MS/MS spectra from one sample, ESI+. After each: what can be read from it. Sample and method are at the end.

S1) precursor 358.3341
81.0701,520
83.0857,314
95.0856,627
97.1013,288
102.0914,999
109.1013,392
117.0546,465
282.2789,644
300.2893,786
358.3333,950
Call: Fragments with one fitting formula: 117.0546 C5H9O3+, 109.1013 C8H13+, 97.1013 C7H13+, 95.0856 C7H11+, 83.0857 C6H11+, 81.0701 C6H9+. No formula scored well. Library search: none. Retention time: 7.0 min.

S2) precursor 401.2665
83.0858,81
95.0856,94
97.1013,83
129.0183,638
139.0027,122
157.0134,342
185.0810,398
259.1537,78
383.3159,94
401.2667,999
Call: Probably MG 20:4, C23H38O4, as [M+Na]+. Another ion of the same compound would help confirm this. Confidence 0.83. Retention time: 6.8 min.
Peak assignments: 83.0858 = C6H11+; 95.0856 = C7H11+; 97.1013 = C7H13+; 129.0183 = C5H5O4+; 185.0810 = C9H13O4+; 401.2667 = C23H38NaO4+ (precursor)

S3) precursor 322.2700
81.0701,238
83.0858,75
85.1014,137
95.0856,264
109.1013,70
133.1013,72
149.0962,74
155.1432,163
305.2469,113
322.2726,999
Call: Tentative composition C18H37NNaO2+. Another ion of the same compound would help confirm this. Confidence 0.70. Retention time: 6.8 min.
Peak assignments: 81.0701 = C6H9+; 83.0858 = C6H11+; 85.1014 = C6H13+; 95.0856 = C7H11+; 109.1013 = C8H13+; 133.1013 = C10H13+; 155.1432 = C10H19O+; 305.2469 = C18H34NaO2+ (NH3 lost); 322.2726 = C18H37NNaO2+ (precursor)

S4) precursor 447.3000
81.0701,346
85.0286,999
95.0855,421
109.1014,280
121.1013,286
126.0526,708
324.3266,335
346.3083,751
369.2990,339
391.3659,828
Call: Fragments with one fitting formula: 109.1014 C8H13+, 95.0855 C7H11+, 85.0286 C4H5O2+, 81.0701 C6H9+. No formula scored well. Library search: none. Retention time: 6.7 min.

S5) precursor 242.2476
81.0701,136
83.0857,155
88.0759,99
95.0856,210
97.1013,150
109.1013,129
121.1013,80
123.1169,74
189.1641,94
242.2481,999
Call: Tentative composition C15H32NO+. Confidence 0.63. Retention time: 6.8 min.
Peak assignments: 81.0701 = C6H9+; 83.0857 = C6H11+; 88.0759 = C4H10NO+; 95.0856 = C7H11+; 97.1013 = C7H13+; 109.1013 = C8H13+; 242.2481 = C15H32NO+ (precursor)

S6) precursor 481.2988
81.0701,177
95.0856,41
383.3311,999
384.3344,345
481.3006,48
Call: Tentatively CC(C)CCCC(C)C1CCC2C3C(=O)C=C4CC(OS(=O)(=O)O)CCC4(C)C3CCC12C or a related isomer (C27H44O5S, [M+H]+). Confidence 0.51. Retention time: 6.7 min.
Peak assignments: 81.0701 = C6H9+; 95.0856 = C7H11+; 383.3311 = C27H43O+ (H2O4S lost); 481.3006 = C27H45O5S+ (precursor)
Candidates for C27H44O5S [M+H]+, with the chance of each: 0.37 CC(C)CCCC(C)C1CCC2C3C(=O)C=C4CC(OS(=O)(=O)O)CCC4(C)C3CCC12C; 0.03 CC(C)CCCC(C)C1CCC2C3CC(=O)C4=CC(OS(=O)(=O)O)CCC4(C)C3CCC12C (in silico); 0.60 something else

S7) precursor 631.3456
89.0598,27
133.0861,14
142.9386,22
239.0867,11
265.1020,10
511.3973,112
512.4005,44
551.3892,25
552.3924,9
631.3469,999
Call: Precursor loses SO3 to 551.3892. Fragments with one fitting formula: 133.0861 C6H13O3+, 89.0598 C4H9O2+. Possible markers: 89.0598 (polyethylene glycol unit). No formula scored well. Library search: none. Retention time: 6.9 min.

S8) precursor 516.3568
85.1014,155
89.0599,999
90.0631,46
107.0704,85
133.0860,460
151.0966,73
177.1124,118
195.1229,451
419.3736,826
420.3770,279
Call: Tentatively CCCCCCCCCCCCCCCCOCCOCCOCCOCCOS(=O)(=O)O or a related isomer (C24H50O8S, [M+NH4]+). Confidence 0.61. Retention time: 6.9 min.
Peak assignments: 85.1014 = C6H13+; 89.0599 = C4H9O2+; 107.0704 = C4H11O3+; 133.0860 = C6H13O3+; 151.0966 = C6H15O4+; 177.1124 = C8H17O4+; 195.1229 = C8H19O5+; 419.3736 = C24H51O5+ (H3NO3S lost)
Candidates for C24H50O8S [M+NH4]+, with the chance of each: 0.61 CCCCCCCCCCCCCCCCOCCOCCOCCOCCOS(=O)(=O)O; 0.39 something else

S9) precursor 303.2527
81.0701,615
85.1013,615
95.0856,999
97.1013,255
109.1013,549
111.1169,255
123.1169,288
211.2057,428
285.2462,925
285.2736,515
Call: Probably MG 14:0, C17H34O4, as [M+H]+. Confidence 0.72. Retention time: 6.8 min.
Peak assignments: 81.0701 = C6H9+; 85.1013 = C6H13+; 95.0856 = C7H11+; 97.1013 = C7H13+; 109.1013 = C8H13+; 111.1169 = C8H15+; 211.2057 = C14H27O+ (C3H8O3 lost)

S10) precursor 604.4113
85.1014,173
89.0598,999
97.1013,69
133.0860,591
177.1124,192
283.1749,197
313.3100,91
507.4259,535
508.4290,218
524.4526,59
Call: Tentatively CCCCCCCCCCCCCCCCOCCOCCOCCOCCOCCOCCOS(=O)(=O)O or a related isomer (C28H58O10S, [M+NH4]+). Class: Organic sulfuric acids and derivatives. Confidence 0.69. Retention time: 7.0 min.
Peak assignments: 85.1014 = C6H13+; 89.0598 = C4H9O2+; 97.1013 = C7H13+; 133.0860 = C6H13O3+; 177.1124 = C8H17O4+; 283.1749 = C12H27O7+; 313.3100 = C20H41O2+; 507.4259 = C28H59O7+ (H3NO3S lost)
Candidates for C28H58O10S [M+NH4]+, with the chance of each: 0.69 CCCCCCCCCCCCCCCCOCCOCCOCCOCCOCCOCCOS(=O)(=O)O; 0.31 something else

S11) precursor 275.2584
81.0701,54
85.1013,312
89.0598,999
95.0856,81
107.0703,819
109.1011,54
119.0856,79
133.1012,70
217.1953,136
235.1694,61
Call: Likely 2-(2-dodecoxyethoxy)ethanol, CCCCCCCCCCCCOCCOCCO or a close isomer (C16H34O3, [M+H]+). Confidence 0.72. Retention time: 6.7 min.
Peak assignments: 81.0701 = C6H9+; 85.1013 = C6H13+; 95.0856 = C7H11+; 107.0703 = C4H11O3+; 109.1011 = C8H13+
Candidates for C16H34O3 [M+H]+, with the chance of each: 0.72 2-(2-dodecoxyethoxy)ethanol, CCCCCCCCCCCCOCCOCCO; 0.28 something else

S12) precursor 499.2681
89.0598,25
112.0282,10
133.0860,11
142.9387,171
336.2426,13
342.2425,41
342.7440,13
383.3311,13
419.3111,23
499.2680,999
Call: Precursor loses SO3 to 419.3111. Fragments with one fitting formula: 89.0598 C4H9O2+. No formula scored well. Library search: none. Retention time: 6.9 min.

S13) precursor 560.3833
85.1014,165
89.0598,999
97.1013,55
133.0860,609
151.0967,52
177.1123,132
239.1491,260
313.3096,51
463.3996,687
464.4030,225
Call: Tentatively CCCCCCCCCCCCCCCCOCCOCCOCCOCCOCCOS(=O)(=O)O or a related isomer (C26H54O9S, [M+NH4]+). Confidence 0.54. Retention time: 6.9 min.
Peak assignments: 85.1014 = C6H13+; 89.0598 = C4H9O2+; 97.1013 = C7H13+; 133.0860 = C6H13O3+; 151.0967 = C6H15O4+; 177.1123 = C8H17O4+; 239.1491 = C10H23O6+; 313.3096 = C20H41O2+; 463.3996 = C26H55O6+ (H3NO3S lost)
Candidates for C26H54O9S [M+NH4]+, with the chance of each: 0.54 CCCCCCCCCCCCCCCCOCCOCCOCCOCCOCCOS(=O)(=O)O; 0.05 CCCCCCCCC(CCCCCC)COCCOCCOCCOCCOCCOS(=O)(=O)O; 0.41 something else

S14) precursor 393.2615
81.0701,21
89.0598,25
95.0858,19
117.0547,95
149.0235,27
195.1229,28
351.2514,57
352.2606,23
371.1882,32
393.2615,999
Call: Precursor loses C2H2O to 351.2514. Fragments with one fitting formula: 117.0547 C5H9O3+, 95.0858 C7H11+, 89.0598 C4H9O2+, 81.0701 C6H9+. Possible markers: 89.0598 (polyethylene glycol unit). No formula scored well. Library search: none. Retention time: 6.8 min.

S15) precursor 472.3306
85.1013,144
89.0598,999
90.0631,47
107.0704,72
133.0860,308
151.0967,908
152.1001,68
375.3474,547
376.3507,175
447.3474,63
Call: Tentatively 2-[2-(2-hexadecoxyethoxy)ethoxy]ethyl hydrogen sulfate, CCCCCCCCCCCCCCCCOCCOCCOCCOS(=O)(=O)O or a related isomer (C22H46O7S, [M+NH4]+). Confidence 0.65. Retention time: 6.9 min.
Peak assignments: 85.1013 = C6H13+; 89.0598 = C4H9O2+; 107.0704 = C4H11O3+; 133.0860 = C6H13O3+; 151.0967 = C6H15O4+; 375.3474 = C22H47O4+ (H3NO3S lost)
Candidates for C22H46O7S [M+NH4]+, with the chance of each: 0.65 2-[2-(2-hexadecoxyethoxy)ethoxy]ethyl hydrogen sulfate, CCCCCCCCCCCCCCCCOCCOCCOCCOS(=O)(=O)O; 0.35 something else

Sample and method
Listed for the study as a whole: Homo sapiens, Propionibacterium acnes
Acquired on: Q Exactive
Preparation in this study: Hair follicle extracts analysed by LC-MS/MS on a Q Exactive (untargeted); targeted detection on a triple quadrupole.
Sample metadata: material: hair follicle extract
Title: hair follicles propimycin detection
Repository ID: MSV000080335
